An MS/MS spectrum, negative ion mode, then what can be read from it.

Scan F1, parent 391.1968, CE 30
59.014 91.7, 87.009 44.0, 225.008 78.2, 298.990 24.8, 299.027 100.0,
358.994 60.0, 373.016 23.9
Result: Tentative composition C18H31O9-. This ion alone may not settle the call. Much of the strong signal is not assigned to this ion. The spectrum may be mixed. Elutes at 1.0 min.

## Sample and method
Organism or sample type: Caenorhabditis elegans
Instrument: Thermo Orbitrap ID-X Tribrid
Preparation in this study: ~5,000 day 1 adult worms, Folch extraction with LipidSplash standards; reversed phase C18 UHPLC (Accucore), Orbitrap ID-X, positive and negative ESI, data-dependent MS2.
Time: day 1 adult
Genotype: wild type
Medium: NGM plates with OP50, 51 mM NaCl
Method: negative mode lipidomics, C18
Material: whole worms (day 1 adults)
Study: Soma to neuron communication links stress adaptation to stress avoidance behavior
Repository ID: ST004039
